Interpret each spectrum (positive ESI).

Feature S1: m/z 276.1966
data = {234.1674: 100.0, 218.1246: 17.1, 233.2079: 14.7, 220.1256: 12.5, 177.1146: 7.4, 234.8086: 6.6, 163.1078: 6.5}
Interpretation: Composition C17H26NO2+; not identified further. This scan alone may not settle the call. Much of the strong signal is not assigned to this ion. tR 10.4 min.

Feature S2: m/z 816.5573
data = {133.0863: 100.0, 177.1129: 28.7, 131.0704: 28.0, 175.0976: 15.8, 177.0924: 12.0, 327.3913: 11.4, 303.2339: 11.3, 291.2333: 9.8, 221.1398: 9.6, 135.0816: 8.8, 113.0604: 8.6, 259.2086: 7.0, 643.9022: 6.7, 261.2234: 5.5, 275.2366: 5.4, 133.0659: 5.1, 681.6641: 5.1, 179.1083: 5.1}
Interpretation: Small ions: 133.0863 C6H13O3+, 131.0704 C6H11O3+, 113.0604 C6H9O2+. Possible markers: 133.0863 (polyethylene glycol unit). Formula: undetermined. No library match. tR 8.3 min.

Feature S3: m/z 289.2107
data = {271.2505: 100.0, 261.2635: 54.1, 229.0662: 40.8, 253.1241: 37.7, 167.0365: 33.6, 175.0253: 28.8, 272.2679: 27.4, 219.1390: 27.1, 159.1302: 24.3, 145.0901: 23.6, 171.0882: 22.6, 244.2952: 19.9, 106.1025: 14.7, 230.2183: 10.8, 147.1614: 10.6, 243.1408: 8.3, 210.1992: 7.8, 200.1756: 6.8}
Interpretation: Small ions: 147.1614 C6H19N4+. Formula: undetermined. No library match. tR 30.7 min.

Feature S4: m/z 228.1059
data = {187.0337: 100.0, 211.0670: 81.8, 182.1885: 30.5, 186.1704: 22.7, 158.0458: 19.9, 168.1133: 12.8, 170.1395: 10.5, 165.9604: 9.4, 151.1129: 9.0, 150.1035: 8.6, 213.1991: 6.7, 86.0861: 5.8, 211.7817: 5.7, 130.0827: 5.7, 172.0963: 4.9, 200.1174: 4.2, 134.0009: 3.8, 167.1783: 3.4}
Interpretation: Small ions: 168.1133 C8H14N3O+, 150.1035 C8H12N3+. Formula: undetermined. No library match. tR 32.1 min.

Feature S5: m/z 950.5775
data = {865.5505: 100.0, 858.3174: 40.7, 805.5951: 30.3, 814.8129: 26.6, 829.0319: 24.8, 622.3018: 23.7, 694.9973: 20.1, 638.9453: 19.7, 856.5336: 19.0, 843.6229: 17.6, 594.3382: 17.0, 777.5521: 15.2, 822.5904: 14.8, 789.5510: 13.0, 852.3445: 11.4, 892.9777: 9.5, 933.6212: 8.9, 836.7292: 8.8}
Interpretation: Ion formula probably C51H85NO13P+. tR 13.9 min.

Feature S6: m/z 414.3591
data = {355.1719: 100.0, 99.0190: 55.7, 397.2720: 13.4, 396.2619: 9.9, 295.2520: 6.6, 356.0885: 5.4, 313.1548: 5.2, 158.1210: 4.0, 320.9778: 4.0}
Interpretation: Ion formula probably C24H48NO4+. Much of the strong signal is not assigned to this ion. tR 9.2 min.

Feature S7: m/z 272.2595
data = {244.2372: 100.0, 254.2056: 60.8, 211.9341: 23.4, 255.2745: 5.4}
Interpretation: Ion formula probably C16H34NO2+. Much of the strong signal is not assigned to this ion. tR 7.3 min.

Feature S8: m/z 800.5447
data = {341.3057: (100.0, "C21H41O3+"), 627.5338: 84.5, 184.0738: (30.6, "C5H15NO4P+"), 155.0110: (29.4, "C3H8O5P+"), 203.1801: (28.7, "C15H23+"), 287.2382: (21.4, "C20H31O+"), 95.0853: (21.0, "C7H11+"), 269.2268: (17.3, "C20H29+"), 109.1014: (15.5, "C8H13+"), 119.0858: (15.5, "C9H11+"), 105.0696: (13.4, "C8H9+"), 91.0541: (13.2, "C7H7+"), 135.1166: (12.8, "C10H15+"), 107.0854: (11.9, "C8H11+"), 123.1172: (10.2, "C9H15+"), 111.9341: 10.2, 395.3135: 10.2, 133.1015: (8.4, "C10H13+")}
Interpretation: C43H79NO10P+; most likely C43H78NO10P as [M+H]+. No structure assigned. Class: Glycerophospholipids. tR 18.2 min.

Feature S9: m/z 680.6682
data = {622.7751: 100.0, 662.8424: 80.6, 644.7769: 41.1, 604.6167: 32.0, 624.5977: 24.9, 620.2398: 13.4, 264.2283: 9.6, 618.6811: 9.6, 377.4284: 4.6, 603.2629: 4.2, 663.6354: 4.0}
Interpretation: Likely inorganic or metal-containing ion. tR 24.8 min.

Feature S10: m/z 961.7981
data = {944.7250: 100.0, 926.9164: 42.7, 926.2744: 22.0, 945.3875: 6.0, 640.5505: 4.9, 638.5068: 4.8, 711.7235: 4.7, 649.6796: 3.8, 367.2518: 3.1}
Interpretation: Ion formula probably C61H105N2O6+. This ion alone may not settle the call. Much of the strong signal is not assigned to this ion. tR 27.2 min.

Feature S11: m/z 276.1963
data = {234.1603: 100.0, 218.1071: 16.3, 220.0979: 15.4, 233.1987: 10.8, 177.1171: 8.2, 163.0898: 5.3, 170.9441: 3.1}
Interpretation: Composition C17H26NO2+; not identified further. This scan alone may not settle the call. tR 13.7 min.

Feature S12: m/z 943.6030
data = {625.5377: 100.0, 626.5732: (77.9, "C38H76NO5+"), 701.5089: 31.0, 319.1189: (28.2, "C17H19O6+"), 739.7264: 21.4, 339.2169: (18.9, "C19H31O5+"), 682.8126: 15.6, 774.7668: 11.3, 340.2938: 10.3, 465.4339: 9.5, 873.5536: (9.2, "C46H82O13P+ (C3H6N2 lost)"), 909.6190: 6.7, 639.2355: 6.5, 328.1972: (6.3, "C13H30NO8+"), 744.6246: 6.1, 599.3746: (5.0, "C32H56O8P+")}
Interpretation: Ion formula probably C49H88N2O13P+. This ion alone may not settle the call. tR 15.7 min.

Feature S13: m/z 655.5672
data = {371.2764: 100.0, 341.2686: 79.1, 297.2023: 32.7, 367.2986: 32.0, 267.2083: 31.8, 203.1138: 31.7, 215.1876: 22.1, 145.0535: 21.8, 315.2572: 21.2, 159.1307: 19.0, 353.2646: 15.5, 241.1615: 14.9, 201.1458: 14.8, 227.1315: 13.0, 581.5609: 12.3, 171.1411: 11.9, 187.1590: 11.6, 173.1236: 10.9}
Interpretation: Composition C43H75O4+; not identified further. This scan alone may not settle the call. Much of the strong signal is not assigned to this ion. tR 19.0 min.

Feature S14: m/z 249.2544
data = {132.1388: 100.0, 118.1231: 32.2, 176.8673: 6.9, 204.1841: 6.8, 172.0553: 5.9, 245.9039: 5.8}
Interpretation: Small ions: 132.1388 C7H18NO+, 118.1231 C6H16NO+. Formula: undetermined. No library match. tR 13.0 min.

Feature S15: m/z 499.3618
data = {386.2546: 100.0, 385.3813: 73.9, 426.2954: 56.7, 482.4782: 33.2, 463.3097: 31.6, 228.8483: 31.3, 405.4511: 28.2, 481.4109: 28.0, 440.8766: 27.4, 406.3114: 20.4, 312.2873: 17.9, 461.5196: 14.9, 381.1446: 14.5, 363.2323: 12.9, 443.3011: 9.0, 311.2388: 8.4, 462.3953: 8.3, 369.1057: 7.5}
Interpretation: Ion formula probably C26H52NaO7+. This ion alone may not settle the call. tR 9.8 min.

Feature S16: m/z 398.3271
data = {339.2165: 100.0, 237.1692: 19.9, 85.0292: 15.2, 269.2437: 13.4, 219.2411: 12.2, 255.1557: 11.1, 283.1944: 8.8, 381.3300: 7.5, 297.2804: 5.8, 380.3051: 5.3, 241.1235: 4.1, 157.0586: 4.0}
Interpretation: Ion formula probably C23H44NO4+. Much of the strong signal is not assigned to this ion. tR 6.5 min.

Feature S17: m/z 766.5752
data = {184.0409: (100.0, "C11H6NO2+"), 625.5359: 19.5, 526.3606: 10.5}
Interpretation: Ion formula probably C44H81NO7P+. tR 20.3 min.

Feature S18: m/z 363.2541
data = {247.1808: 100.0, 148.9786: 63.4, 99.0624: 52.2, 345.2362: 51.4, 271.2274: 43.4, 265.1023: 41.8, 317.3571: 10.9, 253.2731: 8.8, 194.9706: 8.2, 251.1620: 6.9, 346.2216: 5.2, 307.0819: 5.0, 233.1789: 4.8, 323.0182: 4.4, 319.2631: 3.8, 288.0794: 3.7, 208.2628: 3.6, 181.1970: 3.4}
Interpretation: Ion formula probably C22H35O4+. Much of the strong signal is not assigned to this ion. tR 10.5 min.

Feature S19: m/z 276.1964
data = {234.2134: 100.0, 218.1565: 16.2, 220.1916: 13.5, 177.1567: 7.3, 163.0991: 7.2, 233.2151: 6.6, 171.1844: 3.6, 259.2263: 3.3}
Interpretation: Composition C17H26NO2+; not identified further. This scan alone may not settle the call. Much of the strong signal is not assigned to this ion. tR 12.7 min.

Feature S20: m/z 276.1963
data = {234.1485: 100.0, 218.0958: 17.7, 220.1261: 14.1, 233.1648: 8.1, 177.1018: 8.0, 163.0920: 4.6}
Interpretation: Composition C17H26NO2+; not identified further. This scan alone may not settle the call. tR 11.6 min.

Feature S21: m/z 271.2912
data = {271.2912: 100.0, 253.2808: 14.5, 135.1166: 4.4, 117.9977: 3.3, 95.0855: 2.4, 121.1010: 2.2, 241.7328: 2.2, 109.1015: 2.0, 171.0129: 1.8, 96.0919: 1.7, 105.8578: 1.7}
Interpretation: Neutral losses: H2O to 253.2808. Formula: undetermined. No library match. tR 10.1 min.

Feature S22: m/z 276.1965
data = {234.1491: (100.0, "C14H20NO2+ (C3H6 lost)"), 218.0777: 19.0, 220.1432: 14.2, 233.1941: 8.1, 163.0556: 7.1, 177.0643: 5.3}
Interpretation: Composition C17H26NO2+; not identified further. This scan alone may not settle the call. tR 10.7 min.

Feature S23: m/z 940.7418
data = {595.4619: (100.0, "C38H61NO4+•"), 923.7292: 22.3, 695.5236: 12.6, 285.2282: 5.9}
Interpretation: Ion formula probably C61H98NO6+. Class: Glycerolipids. tR 26.3 min.

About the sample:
Species: Homo sapiens
MS platform: LTQ Orbitrap Velos
Study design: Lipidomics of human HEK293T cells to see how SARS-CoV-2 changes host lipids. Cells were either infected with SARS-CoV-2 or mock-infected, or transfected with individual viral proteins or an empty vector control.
Strain: HEK293T-ACE2
Material: cells
Treatment: SARS-CoV-2 infection (USA-WA1/2020)
Dataset: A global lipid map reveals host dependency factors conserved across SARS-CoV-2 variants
